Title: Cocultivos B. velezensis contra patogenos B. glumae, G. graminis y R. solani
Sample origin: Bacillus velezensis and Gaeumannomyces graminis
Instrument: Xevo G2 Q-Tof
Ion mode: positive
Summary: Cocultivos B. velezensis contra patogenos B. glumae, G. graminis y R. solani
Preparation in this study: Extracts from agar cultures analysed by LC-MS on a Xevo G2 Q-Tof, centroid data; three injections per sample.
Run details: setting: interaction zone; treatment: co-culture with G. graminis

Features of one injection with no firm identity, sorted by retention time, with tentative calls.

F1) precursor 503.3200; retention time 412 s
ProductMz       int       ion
  77.0440        67
 107.0893        67
 121.0711       117
 176.1129        67
 190.0282        67
 195.1113       177
 212.2417        87
 230.2219        71
 235.1579       136
 253.2023       134
 258.0843        81
 276.0847       106
 277.2191       108 C18H29O2+
 288.2553        71
 393.1447       154
 459.3308       999 C32H43O2+ loss of CO2
 460.3340       268
 461.3484        85
Interpretation: Tentative composition C33H43O4+. (p = 0.53)

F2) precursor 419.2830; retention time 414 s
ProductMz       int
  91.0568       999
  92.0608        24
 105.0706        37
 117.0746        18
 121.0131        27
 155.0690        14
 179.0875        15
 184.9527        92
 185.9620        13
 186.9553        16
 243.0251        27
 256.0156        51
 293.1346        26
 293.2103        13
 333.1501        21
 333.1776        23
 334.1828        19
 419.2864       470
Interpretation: Tentative composition C25H39O5+. A better scan would help confirm this. Much of the strong signal is not assigned to this ion.

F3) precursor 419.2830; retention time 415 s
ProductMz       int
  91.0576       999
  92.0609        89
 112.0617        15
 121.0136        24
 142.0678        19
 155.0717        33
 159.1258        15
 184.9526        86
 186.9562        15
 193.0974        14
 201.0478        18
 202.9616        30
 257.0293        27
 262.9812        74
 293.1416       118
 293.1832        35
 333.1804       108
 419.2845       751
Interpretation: Tentative composition C25H39O5+. A better scan would help confirm this. Much of the strong signal is not assigned to this ion.

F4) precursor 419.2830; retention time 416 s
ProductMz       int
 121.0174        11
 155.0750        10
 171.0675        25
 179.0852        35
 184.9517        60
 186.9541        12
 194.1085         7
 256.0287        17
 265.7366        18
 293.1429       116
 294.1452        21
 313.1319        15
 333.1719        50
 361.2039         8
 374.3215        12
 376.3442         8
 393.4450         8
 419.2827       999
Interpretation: Tentative composition C25H39O5+. A better scan would help confirm this.

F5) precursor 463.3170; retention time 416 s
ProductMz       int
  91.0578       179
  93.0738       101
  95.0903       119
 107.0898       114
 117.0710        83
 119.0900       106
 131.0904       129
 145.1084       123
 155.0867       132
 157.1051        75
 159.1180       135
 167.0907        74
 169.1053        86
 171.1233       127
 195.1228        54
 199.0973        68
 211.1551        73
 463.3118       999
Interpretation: Low-mass fragments fit 159.1180 C12H15+, 155.0867 C12H11+, 117.0710 C9H9+.

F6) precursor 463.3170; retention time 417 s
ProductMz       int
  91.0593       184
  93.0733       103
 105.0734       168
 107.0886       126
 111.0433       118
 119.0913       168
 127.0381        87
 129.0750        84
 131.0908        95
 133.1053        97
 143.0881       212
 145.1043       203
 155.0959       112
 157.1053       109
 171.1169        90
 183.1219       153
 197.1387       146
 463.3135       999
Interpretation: No annotation.

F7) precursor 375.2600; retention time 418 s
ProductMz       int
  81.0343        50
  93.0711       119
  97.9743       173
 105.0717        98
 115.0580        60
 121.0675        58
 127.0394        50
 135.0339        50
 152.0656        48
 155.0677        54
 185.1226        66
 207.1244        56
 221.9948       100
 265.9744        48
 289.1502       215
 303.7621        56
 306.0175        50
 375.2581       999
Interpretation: Low-mass fragments fit 93.0711 C7H9+, 81.0343 C5H5O+.

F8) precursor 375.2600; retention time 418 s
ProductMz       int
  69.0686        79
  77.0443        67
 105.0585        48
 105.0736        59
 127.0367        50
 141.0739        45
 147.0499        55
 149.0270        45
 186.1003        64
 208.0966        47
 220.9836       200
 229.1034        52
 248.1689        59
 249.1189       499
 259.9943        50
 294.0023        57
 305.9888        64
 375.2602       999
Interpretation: Unassigned.

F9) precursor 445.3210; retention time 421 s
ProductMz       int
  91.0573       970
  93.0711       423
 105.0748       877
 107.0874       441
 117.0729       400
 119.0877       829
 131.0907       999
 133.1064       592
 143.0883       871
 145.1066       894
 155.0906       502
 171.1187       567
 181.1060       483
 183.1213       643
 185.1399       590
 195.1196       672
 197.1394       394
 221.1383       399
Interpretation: Low-mass fragments fit 171.1187 C13H15+, 93.0711 C7H9+.

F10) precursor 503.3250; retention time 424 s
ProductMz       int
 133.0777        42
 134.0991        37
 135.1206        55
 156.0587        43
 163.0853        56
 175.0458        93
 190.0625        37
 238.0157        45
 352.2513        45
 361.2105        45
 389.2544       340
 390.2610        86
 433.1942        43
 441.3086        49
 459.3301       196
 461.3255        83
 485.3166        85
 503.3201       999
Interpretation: Unassigned.

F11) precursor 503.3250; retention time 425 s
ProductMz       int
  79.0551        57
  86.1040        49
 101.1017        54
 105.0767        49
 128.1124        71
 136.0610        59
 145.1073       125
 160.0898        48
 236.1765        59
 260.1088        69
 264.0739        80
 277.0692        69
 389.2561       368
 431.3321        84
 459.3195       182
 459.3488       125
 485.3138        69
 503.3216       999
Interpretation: Precursor loses H2O to 485.3138. Low-mass fragments fit 79.0551 C6H7+.

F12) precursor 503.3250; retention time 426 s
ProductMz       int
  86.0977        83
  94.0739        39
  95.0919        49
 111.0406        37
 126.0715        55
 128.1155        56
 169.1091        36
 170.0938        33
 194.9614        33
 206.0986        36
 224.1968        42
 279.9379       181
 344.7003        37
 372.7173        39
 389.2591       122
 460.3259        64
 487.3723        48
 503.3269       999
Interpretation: Low-mass fragments fit 169.1091 C7H13N4O+, 86.0977 C5H12N+. Commonly read as 86.0977 (leucine or isoleucine immonium), though other structures fit.

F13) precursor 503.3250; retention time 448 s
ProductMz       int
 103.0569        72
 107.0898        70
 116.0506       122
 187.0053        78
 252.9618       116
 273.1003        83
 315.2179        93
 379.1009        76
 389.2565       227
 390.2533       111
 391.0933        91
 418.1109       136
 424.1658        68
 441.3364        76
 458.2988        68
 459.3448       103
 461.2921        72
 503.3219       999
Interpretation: Low-mass fragments fit 116.0506 C8H6N+.

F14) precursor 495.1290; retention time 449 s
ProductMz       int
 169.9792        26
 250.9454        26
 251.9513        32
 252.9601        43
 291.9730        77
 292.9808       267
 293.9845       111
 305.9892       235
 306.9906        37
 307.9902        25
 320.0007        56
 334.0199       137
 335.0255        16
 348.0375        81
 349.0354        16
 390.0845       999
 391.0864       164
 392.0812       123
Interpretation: Candidate ion formulas, none certain: C22H27N2O7S2+ 0.12.

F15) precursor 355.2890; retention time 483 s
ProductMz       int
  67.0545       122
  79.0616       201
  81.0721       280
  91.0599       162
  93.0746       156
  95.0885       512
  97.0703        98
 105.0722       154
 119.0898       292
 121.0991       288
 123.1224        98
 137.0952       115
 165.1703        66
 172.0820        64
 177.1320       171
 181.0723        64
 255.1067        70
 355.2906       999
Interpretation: Low-mass fragments fit 67.0545 C5H7+.

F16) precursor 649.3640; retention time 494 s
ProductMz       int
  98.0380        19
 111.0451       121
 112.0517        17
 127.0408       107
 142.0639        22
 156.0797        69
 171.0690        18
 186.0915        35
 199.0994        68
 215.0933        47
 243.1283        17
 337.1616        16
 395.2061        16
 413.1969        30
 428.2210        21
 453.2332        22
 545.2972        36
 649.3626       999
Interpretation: Low-mass fragments fit 111.0451 C6H7O2+.

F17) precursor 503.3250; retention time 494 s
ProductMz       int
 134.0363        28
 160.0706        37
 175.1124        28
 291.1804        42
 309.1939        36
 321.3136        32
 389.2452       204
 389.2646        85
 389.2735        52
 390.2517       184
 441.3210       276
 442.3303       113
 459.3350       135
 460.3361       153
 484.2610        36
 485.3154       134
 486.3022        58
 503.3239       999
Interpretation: Precursor loses H2O to 485.3154, CO2 to 459.3350.

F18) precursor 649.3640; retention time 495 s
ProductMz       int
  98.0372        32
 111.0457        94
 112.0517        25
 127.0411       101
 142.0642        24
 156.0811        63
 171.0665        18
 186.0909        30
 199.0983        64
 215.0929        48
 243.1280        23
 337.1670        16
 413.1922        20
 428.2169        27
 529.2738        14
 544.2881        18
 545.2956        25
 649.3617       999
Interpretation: Low-mass fragments fit 156.0811 C11H10N+.

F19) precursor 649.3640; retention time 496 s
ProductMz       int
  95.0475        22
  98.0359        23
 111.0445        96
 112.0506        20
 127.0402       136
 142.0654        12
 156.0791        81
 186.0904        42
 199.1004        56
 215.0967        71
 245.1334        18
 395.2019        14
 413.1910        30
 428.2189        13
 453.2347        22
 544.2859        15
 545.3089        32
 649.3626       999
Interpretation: Low-mass fragments fit 142.0654 C10H8N+, 127.0402 C6H7O3+.

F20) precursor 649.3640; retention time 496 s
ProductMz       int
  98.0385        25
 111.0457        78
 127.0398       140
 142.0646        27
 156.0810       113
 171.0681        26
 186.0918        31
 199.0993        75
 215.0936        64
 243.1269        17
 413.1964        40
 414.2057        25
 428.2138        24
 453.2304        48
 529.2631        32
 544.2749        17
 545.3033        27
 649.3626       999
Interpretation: Low-mass fragments fit 127.0398 C6H7O3+.

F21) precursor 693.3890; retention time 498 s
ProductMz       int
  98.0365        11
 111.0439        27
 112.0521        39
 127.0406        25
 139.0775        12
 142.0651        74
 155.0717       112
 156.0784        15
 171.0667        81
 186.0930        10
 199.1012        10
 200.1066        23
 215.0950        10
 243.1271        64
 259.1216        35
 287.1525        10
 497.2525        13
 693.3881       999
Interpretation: Low-mass fragments fit 155.0717 C8H11O3+, 127.0406 C6H7O3+.

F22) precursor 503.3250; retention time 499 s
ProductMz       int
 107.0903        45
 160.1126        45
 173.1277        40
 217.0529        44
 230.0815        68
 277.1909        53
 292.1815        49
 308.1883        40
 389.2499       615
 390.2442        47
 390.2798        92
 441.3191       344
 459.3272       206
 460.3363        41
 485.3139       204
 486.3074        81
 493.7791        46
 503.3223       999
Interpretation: Precursor loses H2O to 485.3139. Low-mass fragments fit 160.1126 C11H14N+.

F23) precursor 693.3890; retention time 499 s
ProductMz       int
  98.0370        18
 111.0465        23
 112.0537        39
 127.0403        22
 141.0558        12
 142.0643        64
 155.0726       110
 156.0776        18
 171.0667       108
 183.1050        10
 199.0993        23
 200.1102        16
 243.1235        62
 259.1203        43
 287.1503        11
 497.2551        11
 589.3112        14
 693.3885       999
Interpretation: Low-mass fragments fit 141.0558 C7H9O3+, 127.0403 C6H7O3+.

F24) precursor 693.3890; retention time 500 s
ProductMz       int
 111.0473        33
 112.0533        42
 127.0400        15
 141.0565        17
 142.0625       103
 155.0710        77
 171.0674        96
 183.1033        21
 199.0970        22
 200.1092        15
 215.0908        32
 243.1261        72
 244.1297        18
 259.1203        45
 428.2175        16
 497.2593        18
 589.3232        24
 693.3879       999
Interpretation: Low-mass fragments fit 127.0400 C6H7O3+.

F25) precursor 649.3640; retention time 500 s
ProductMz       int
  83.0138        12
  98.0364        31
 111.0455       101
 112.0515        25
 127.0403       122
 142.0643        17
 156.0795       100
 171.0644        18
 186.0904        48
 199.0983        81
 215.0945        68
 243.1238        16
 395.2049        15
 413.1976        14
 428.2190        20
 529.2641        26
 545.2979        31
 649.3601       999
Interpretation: Low-mass fragments fit 127.0403 C6H7O3+, 111.0455 C6H7O2+, 83.0138 C4H3O2+.
